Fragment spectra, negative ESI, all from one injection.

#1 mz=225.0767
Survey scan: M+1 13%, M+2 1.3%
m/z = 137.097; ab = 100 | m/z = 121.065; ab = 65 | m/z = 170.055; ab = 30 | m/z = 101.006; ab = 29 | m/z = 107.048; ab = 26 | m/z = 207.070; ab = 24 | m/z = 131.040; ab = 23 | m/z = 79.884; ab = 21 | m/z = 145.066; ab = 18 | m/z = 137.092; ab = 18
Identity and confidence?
Tentative composition C11H13O5-. Much of the strong signal is not assigned to this ion. RT = 299 s Collision energy 15.

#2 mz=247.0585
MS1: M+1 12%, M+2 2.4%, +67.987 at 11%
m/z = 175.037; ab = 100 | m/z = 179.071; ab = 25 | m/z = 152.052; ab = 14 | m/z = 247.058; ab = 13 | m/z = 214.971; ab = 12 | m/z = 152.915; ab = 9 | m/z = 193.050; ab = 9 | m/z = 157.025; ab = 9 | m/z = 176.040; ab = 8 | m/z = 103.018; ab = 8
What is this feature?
Tentative composition C11H12NaO5-. This ion alone may not settle the call. (p = 0.79). RT = 300 s Collision energy 15.
Peaks:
  175.037 = C8H8NaO3- (C3H4O2 lost)
  179.071 = C10H11O3- (CHNaO2 lost)
  193.050 = C10H9O4- (CH3NaO lost)
  247.058 = precursor

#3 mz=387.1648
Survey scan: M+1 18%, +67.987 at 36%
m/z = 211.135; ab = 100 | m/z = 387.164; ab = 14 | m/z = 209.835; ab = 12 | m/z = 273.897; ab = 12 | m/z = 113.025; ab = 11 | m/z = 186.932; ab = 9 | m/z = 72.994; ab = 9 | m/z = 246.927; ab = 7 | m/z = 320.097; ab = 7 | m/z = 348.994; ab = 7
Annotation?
Tentative composition C18H27O9-. (p = 0.57). RT = 303 s Collision energy 15.
Peaks:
  72.994 = C2HO3-
  113.025 = C5H5O3-
  211.135 = C12H19O3-
  387.164 = precursor

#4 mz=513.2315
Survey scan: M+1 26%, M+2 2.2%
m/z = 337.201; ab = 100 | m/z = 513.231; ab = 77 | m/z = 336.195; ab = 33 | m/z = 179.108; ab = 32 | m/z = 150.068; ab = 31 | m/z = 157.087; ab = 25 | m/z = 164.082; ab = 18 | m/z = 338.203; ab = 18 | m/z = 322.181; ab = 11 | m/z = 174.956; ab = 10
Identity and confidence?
Neutral losses: C6H8O6 to 337.201. RT = 306 s Collision energy 15.

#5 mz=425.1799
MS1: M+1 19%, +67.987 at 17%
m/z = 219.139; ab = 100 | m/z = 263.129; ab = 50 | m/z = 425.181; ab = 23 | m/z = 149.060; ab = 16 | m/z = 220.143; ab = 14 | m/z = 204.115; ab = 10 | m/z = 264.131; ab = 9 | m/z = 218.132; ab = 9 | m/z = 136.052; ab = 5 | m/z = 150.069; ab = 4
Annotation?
Likely formula C21H30O9 ([M-H]-, ion C21H29O9-). (p = 0.79). RT = 308 s Collision energy 15.
Chance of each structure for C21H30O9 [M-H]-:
  0.44 gamma-CEHC Glc, Cc1c(OC2OC(CO)C(O)C(O)C2O)cc2c(c1C)OC(C)(CCC(=O)O)CC2
  0.56 other
Peaks:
  149.060 = C9H9O2-
  219.139 = C14H19O2-
  263.129 = C15H19O4-
  425.181 = precursor

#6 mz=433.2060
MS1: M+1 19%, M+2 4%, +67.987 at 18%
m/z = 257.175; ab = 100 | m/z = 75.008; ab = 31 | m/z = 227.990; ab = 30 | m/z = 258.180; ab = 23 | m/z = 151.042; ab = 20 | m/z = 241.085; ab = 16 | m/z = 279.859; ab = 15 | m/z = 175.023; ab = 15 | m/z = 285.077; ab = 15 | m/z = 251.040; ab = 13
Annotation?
Neutral losses: C6H8O6 to 257.175. RT = 310 s Collision energy 15.

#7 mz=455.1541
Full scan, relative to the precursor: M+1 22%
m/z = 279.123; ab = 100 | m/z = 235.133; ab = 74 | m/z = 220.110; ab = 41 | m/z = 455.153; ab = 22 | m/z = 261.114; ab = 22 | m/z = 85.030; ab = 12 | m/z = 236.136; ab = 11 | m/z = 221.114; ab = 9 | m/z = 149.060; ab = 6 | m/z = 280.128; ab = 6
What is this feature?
Neutral losses: C6H8O6 to 279.123. RT = 312 s Collision energy 15.

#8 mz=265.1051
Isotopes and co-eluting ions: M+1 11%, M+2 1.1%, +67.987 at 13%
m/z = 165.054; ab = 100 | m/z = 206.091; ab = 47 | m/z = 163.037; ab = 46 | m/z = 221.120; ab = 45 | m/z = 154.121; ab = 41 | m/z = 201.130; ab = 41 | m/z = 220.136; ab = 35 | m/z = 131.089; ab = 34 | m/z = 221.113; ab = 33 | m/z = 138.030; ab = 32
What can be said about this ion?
The ion is C12H18NaO5-. This ion alone may not settle the call. RT = 313 s Collision energy 15.

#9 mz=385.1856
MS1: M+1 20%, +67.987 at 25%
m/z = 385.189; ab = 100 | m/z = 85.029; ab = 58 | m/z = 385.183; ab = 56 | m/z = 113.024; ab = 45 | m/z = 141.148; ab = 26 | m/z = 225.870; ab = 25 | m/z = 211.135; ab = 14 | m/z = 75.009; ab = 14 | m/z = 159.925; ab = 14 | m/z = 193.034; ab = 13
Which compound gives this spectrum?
Tentative composition C19H29O8-. RT = 316 s Collision energy 15.

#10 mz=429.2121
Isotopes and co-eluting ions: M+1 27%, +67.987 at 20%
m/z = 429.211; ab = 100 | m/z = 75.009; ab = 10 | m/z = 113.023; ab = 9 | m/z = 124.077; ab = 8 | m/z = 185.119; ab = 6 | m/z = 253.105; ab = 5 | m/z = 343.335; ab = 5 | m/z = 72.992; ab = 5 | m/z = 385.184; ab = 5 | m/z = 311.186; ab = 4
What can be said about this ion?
No confident match or formula. RT = 316 s Collision energy 15.

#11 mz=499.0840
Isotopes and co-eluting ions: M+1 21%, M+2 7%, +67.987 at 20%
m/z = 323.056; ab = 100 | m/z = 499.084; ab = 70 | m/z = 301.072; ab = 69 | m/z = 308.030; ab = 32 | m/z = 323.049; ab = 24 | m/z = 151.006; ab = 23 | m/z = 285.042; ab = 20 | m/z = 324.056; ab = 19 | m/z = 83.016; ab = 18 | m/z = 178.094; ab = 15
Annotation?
Likely formula C22H22O12 ([M+Na-2H]-, ion C22H20NaO12-). This ion alone may not settle the call. (p = 0.87). RT = 320 s Collision energy 15.

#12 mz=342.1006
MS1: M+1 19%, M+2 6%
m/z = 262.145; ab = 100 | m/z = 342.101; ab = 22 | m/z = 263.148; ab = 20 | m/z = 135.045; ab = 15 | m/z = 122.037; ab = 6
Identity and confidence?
Tentative composition C15H20NO6S-. (p = 0.64). RT = 320 s Collision energy 15.
Chance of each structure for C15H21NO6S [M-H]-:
  0.14 O=C(CCCCc1ccc(O)c(OS(=O)(=O)O)c1)N1CCCC1 (in silico)
  0.86 other
Peaks:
  135.045 = C8H7O2-
  262.145 = C15H20NO3- (SO3 lost)
  342.101 = precursor

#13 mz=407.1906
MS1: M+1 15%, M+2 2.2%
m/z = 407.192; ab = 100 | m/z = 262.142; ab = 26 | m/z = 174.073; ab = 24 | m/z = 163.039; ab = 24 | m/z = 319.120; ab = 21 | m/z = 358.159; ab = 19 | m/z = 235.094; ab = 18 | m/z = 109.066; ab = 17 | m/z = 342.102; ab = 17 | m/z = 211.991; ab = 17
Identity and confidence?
Tentative composition C18H31O10-. A better scan would help confirm this. RT = 322 s Collision energy 15.

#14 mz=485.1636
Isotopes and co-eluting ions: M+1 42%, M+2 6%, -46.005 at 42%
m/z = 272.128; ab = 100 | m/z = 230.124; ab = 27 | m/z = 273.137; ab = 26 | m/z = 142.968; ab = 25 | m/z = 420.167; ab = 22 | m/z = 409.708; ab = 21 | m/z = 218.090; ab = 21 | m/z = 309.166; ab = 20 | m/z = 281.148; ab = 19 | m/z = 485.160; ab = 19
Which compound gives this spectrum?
Tentative composition C22H29O12-. This ion alone may not settle the call. Much of the strong signal is not assigned to this ion. RT = 326 s Collision energy 15.

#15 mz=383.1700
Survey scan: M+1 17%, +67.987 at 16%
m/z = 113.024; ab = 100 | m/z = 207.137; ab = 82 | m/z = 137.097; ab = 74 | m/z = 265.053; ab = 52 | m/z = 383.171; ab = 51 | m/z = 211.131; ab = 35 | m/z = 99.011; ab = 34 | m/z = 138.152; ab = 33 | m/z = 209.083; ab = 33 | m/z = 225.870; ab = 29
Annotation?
Tentative composition C19H27O8-. Much of the strong signal is not assigned to this ion. RT = 328 s Collision energy 15.

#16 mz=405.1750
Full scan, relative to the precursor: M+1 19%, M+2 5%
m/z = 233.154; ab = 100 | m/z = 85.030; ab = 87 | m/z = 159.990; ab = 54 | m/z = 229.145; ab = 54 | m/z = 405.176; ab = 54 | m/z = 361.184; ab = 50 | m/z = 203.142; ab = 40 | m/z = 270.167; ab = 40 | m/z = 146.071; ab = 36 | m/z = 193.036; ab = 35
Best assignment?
Neutral losses: CO2 to 361.184, C6H8O6 to 229.145. RT = 328 s Collision energy 15.

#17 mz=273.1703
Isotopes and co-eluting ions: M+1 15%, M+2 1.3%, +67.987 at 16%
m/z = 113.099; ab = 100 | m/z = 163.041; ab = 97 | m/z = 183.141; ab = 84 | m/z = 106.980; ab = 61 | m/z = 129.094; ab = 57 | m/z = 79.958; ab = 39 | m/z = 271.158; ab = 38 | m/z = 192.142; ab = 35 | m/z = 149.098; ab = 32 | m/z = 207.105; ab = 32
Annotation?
The ion is C14H25O5-. A better scan would help confirm this. Much of the strong signal is not assigned to this ion. RT = 329 s Collision energy 15.

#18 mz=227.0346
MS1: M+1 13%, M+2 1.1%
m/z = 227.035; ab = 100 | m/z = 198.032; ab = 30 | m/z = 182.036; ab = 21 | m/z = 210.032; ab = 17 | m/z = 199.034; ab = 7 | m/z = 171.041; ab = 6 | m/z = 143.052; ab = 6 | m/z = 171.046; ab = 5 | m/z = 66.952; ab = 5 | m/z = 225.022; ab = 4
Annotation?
Likely formula C13H8O4 ([M-H]-, ion C13H7O4-). (p = 0.90). RT = 331 s Collision energy 15.
Chance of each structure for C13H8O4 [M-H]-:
  0.09 1,7-dihydroxyxanthen-9-one, O=c1c2cc(O)ccc2oc2cccc(O)c12
  0.06 2,3,7-trihydroxyfluoren-9-one, O=C1c2cc(O)ccc2-c2cc(O)c(O)cc21
  0.05 Urolithin, O=c1oc2cc(O)ccc2c2ccc(O)cc12
  0.03 3,6-dihydroxy-9H-xanthen-9-one, O=c1c2ccc(O)cc2oc2cc(O)ccc12
  0.77 other
Peaks:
  171.046 = C11H7O2- (C2O2 lost)
  227.035 = precursor

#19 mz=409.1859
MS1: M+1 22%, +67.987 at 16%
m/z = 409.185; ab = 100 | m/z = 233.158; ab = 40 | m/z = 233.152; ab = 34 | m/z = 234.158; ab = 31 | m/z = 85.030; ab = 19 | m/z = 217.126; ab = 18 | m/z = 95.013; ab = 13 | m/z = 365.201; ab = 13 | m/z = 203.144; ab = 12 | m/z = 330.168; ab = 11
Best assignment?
Tentative composition C21H29O8-. RT = 332 s Collision energy 15.

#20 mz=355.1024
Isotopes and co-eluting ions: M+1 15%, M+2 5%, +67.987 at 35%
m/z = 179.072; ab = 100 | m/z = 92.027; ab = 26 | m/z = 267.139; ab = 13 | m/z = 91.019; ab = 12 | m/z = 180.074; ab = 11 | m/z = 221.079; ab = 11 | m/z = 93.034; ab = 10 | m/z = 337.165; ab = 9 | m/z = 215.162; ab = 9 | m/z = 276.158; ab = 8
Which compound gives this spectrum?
Tentative composition C16H19O9-. (p = 0.78). RT = 332 s Collision energy 15.
Peaks:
  93.034 = C6H5O-
  179.072 = C10H11O3-

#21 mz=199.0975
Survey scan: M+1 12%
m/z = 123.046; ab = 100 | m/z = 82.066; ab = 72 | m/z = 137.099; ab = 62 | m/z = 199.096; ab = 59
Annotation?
Tentative composition C10H15O4-. A better scan would help confirm this. RT = 335 s Collision energy 15.

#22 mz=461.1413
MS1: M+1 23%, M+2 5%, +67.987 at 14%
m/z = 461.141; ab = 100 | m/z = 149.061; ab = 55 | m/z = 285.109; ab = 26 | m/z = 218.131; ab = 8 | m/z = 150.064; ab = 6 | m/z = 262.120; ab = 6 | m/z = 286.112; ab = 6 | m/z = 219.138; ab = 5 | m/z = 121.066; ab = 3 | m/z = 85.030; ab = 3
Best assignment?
[M+Na-2H]- of C21H28O10; a weak lead is gamma-CEHC glucuronide, Cc1c(OC2OC(C(=O)O)C(O)C(O)C2O)cc2c(c1C)OC(C)(CCC(=O)O)CC2 or something close to it. This ion alone may not settle the call. (p = 0.50). RT = 336 s Collision energy 15.
Peaks:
  85.030 = C4H5O2-
  121.066 = C8H9O-
  149.061 = C9H9O2-
  285.109 = C15H18NaO4-
  461.141 = precursor

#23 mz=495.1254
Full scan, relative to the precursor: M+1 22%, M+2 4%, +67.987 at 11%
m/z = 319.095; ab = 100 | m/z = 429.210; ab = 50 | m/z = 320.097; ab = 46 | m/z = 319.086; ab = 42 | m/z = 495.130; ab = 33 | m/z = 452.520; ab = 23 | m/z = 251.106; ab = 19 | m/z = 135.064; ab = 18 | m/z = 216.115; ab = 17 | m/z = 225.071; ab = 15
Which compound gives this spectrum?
Tentative composition C24H24NaO10-. This ion alone may not settle the call. RT = 337 s Collision energy 15.

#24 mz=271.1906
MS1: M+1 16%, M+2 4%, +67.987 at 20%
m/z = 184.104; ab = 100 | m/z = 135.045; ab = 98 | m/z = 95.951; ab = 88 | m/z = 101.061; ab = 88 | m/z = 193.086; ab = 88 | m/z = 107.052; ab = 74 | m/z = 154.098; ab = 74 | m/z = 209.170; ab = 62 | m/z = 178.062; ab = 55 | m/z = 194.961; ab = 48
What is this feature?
Tentative composition C15H27O4-. A better scan would help confirm this. Much of the strong signal is not assigned to this ion. RT = 338 s Collision energy 15.

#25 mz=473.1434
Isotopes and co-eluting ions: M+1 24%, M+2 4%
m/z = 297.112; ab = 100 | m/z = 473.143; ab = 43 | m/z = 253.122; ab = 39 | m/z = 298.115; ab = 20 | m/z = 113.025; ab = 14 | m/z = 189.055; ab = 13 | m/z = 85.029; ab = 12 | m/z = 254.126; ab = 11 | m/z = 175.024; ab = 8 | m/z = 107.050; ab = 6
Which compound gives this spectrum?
Likely formula C24H26O10 ([M-H]-, ion C24H25O10-). (p = 0.79). RT = 339 s Collision energy 15.
Chance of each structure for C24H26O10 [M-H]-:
  0.34 Enterolactone 3''-glucuronide, O=C1OCC(Cc2cccc(OC3OC(C(=O)O)C(O)C(O)C3O)c2)C1Cc1cccc(O)c1
  0.19 Enterolactone 3'-glucuronide, O=C1OCC(Cc2cccc(O)c2)C1Cc1cccc(OC2OC(C(=O)O)C(O)C(O)C2O)c1
  0.47 other
Peaks:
  85.029 = C4H5O2-
  107.050 = C7H7O-
  113.025 = C5H5O3-
  175.024 = C6H7O6-
  189.055 = C11H9O3-
  253.122 = C17H17O2-
  297.112 = C18H17O4-
  473.143 = precursor

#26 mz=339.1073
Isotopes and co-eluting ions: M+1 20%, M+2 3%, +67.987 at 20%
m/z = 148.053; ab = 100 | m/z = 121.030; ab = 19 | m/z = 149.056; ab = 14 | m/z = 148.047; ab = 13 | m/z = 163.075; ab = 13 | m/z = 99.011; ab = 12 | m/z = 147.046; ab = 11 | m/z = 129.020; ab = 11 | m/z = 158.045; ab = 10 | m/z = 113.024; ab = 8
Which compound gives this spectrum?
Likely formula C16H20O8 ([M-H]-, ion C16H19O8-). (p = 0.77). RT = 340 s Collision energy 15.
Chance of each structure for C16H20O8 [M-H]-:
  0.10 isoeugenol-O-glucuronide, CC=Cc1ccc(OC2OC(C(=O)O)C(O)C(O)C2O)c(OC)c1
  0.90 other
Peaks:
  113.024 = C5H5O3-
  121.030 = C7H5O2-
  129.020 = C5H5O4-
  147.046 = C9H7O2-

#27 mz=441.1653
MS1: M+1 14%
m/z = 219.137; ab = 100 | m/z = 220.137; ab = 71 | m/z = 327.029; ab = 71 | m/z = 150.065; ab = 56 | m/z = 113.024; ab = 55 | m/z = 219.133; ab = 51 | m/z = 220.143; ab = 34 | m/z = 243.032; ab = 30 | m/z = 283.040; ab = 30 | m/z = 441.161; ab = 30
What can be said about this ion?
No annotation. RT = 341 s Collision energy 15.

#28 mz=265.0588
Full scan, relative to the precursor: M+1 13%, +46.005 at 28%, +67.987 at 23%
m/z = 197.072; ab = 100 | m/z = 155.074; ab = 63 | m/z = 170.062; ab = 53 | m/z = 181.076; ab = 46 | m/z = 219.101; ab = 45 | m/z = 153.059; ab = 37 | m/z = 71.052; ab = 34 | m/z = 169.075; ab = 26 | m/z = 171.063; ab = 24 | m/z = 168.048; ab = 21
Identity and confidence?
The ion is C13H10N2NaO3-. This ion alone may not settle the call. RT = 342 s Collision energy 15.

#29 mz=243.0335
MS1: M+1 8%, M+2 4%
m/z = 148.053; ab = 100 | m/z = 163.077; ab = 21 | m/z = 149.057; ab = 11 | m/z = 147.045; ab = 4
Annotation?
[M-H]- of C10H12O5S, probably eugenol sulfate, C=CCc1ccc(OS(=O)(=O)O)c(OC)c1. (p = 0.72). RT = 344 s Collision energy 15.
Chance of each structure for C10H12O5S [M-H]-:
  0.72 eugenol sulfate, C=CCc1ccc(OS(=O)(=O)O)c(OC)c1
  0.28 other
Peaks:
  147.045 = C9H7O2- (CH4O3S lost)
  163.077 = C10H11O2- (*Oc1ccc(CC=C)cc1OC)

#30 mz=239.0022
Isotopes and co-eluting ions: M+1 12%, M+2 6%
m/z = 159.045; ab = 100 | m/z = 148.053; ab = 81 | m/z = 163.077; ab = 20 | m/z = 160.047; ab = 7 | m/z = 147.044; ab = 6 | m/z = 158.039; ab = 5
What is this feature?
Likely formula C10H8O5S ([M-H]-, ion C10H7O5S-). Much of the strong signal is not assigned to this ion. RT = 345 s Collision energy 15.

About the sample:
MS platform: Waters SYNAPT G2-S
